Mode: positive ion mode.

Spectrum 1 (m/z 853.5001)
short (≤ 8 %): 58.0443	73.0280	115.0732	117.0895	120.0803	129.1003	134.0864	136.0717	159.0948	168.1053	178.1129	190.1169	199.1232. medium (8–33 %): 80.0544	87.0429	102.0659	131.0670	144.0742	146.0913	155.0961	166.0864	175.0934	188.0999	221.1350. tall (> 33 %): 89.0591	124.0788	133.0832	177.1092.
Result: Fragments with one fitting formula: 89.0591 C4H9O2+, 87.0429 C4H7O2+. Commonly read as 89.0591 (polyethylene glycol unit), though other structures fit. It comes off at 289 s.

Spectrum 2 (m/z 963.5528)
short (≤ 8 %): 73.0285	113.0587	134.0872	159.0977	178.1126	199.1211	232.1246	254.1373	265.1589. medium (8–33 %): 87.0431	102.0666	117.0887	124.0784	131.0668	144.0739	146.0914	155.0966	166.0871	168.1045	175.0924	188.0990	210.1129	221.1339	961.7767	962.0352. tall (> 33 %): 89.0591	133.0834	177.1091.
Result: Fragments with one fitting formula: 89.0591 C4H9O2+, 87.0431 C4H7O2+. Commonly read as 89.0591 (polyethylene glycol unit), though other structures fit. It comes off at 293 s.

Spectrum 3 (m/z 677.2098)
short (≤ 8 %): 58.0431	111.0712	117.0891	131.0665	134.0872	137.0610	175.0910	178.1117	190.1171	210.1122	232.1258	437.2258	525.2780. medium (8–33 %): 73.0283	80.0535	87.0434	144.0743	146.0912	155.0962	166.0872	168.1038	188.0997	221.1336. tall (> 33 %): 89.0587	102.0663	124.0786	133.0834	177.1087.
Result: Fragments with one fitting formula: 89.0587 C4H9O2+, 87.0434 C4H7O2+, 73.0283 C3H5O2+. Commonly read as 89.0587 (polyethylene glycol unit), though other structures fit. It comes off at 295 s.

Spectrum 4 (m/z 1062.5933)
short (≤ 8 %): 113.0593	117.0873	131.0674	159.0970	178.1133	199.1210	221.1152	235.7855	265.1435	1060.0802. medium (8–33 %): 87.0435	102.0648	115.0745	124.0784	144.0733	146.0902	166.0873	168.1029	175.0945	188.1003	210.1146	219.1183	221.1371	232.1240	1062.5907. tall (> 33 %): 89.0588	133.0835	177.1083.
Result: Fragments with one fitting formula: 89.0588 C4H9O2+, 87.0435 C4H7O2+. Commonly read as 89.0588 (polyethylene glycol unit), though other structures fit. It comes off at 296 s.

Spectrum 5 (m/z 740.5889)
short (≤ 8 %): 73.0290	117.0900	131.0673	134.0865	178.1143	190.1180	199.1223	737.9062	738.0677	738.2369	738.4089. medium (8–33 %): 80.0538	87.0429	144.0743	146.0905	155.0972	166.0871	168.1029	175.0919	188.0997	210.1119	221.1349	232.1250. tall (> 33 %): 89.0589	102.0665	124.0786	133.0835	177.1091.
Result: Fragments with one fitting formula: 89.0589 C4H9O2+, 87.0429 C4H7O2+, 73.0290 C3H5O2+. Commonly read as 89.0589 (polyethylene glycol unit), though other structures fit. It comes off at 298 s.

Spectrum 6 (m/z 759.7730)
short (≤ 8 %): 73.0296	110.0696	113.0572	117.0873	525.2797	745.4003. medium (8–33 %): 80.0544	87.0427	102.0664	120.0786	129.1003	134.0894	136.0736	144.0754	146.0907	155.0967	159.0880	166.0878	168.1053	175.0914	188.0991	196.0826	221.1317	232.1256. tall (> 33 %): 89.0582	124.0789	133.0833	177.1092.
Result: Fragments with one fitting formula: 89.0582 C4H9O2+, 87.0427 C4H7O2+, 73.0296 C3H5O2+. Commonly read as 89.0582 (polyethylene glycol unit), though other structures fit. It comes off at 299 s.

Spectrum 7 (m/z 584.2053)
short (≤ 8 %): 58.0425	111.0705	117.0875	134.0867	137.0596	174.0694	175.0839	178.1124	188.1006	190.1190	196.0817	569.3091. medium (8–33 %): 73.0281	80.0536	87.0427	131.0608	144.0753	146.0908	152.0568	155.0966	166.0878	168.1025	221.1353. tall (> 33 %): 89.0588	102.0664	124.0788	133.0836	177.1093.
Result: Fragments with one fitting formula: 89.0588 C4H9O2+, 87.0427 C4H7O2+, 73.0281 C3H5O2+. Commonly read as 89.0588 (polyethylene glycol unit), though other structures fit. It comes off at 299 s.

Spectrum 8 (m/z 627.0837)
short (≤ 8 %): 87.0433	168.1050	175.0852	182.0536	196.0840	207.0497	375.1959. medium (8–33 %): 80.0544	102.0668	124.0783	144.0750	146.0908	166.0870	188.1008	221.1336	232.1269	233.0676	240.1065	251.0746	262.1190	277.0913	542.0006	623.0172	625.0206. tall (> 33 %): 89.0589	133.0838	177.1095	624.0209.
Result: Fragments with one fitting formula: 89.0589 C4H9O2+, 87.0433 C4H7O2+. Commonly read as 89.0589 (polyethylene glycol unit), though other structures fit. It comes off at 300 s.

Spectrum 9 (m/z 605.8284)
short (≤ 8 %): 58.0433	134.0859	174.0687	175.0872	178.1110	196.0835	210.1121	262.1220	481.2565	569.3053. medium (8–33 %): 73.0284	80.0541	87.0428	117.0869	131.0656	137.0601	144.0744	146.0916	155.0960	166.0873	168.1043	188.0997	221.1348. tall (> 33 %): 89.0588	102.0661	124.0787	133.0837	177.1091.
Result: Fragments with one fitting formula: 89.0588 C4H9O2+, 87.0428 C4H7O2+, 73.0284 C3H5O2+. Commonly read as 89.0588 (polyethylene glycol unit), though other structures fit. It comes off at 300 s.

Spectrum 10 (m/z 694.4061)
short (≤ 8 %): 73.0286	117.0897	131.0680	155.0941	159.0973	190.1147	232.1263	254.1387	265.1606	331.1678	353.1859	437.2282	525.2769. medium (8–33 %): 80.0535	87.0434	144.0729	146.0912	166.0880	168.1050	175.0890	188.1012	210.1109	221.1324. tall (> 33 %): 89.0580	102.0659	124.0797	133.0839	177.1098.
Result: Fragments with one fitting formula: 89.0580 C4H9O2+, 87.0434 C4H7O2+, 73.0286 C3H5O2+. Commonly read as 89.0580 (polyethylene glycol unit), though other structures fit. It comes off at 301 s.

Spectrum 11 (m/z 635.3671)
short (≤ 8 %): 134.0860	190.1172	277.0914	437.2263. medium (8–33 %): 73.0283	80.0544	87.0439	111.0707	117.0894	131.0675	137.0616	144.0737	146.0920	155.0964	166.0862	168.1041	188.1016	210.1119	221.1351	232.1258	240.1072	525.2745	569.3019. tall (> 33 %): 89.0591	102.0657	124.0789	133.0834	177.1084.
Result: Fragments with one fitting formula: 89.0591 C4H9O2+, 87.0439 C4H7O2+, 73.0283 C3H5O2+. Commonly read as 89.0591 (polyethylene glycol unit), though other structures fit. It comes off at 301 s.

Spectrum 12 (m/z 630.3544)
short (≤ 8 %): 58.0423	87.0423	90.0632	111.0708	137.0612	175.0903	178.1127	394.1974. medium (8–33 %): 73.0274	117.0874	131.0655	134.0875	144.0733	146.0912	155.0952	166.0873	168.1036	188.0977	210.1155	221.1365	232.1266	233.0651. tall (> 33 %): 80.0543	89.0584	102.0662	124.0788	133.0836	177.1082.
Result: Fragments with one fitting formula: 89.0584 C4H9O2+, 87.0423 C4H7O2+, 73.0274 C3H5O2+. Commonly read as 89.0584 (polyethylene glycol unit), though other structures fit. It comes off at 302 s.

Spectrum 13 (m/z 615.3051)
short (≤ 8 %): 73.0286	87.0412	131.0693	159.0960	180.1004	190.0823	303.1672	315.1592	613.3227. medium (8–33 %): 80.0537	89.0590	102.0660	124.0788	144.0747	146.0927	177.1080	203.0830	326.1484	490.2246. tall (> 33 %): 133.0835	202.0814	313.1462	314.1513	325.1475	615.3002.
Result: Tentatively Urobilinogen, CCC1=C(C)C(Cc2[nH]c(Cc3[nH]c(CC4NC(=O)C(C)=C4CC)c(C)c3CCC(=O)O)c(CCC(=O)O)c2C)NC1=O (C33H44N4O6, [M+Na]+). Likely class: Tetrapyrroles and derivatives. It comes off at 310 s.
Possible structures for C33H44N4O6 [M+Na]+ (probability): Urobilinogen, CCC1=C(C)C(Cc2[nH]c(Cc3[nH]c(CC4NC(=O)C(C)=C4CC)c(C)c3CCC(=O)O)c(CCC(=O)O)c2C)NC1=O, p=50%; CCC1=C(C)C(Cc2[nH]c(Cc3[nH]c(CC4NC(=O)C(CC)=C4C)c(C)c3CCC(=O)O)c(CCC(=O)O)c2C)NC1=O, p=16%; other, p=34%

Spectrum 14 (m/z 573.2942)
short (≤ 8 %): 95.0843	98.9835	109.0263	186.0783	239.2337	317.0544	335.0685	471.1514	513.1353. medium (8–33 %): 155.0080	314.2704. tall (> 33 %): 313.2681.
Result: Likely the lipid LPI 16:0 (C25H49O12P, [M+H]+). It comes off at 361 s.

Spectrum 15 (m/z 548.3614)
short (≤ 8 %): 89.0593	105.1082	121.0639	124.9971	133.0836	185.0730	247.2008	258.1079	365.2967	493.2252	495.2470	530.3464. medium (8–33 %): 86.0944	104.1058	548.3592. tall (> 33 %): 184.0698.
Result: Fragments with one fitting formula: 104.1058 C5H14NO+, 86.0944 C5H12N+. Commonly read as 104.1058 (choline), though other structures fit. It comes off at 390 s.

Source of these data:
Species: Homo sapiens
Mass spectrometer: impact
Study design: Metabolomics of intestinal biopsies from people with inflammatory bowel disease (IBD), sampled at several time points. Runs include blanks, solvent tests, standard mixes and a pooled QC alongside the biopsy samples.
Material: intestinal biopsy
Clinical group: inflammatory bowel disease
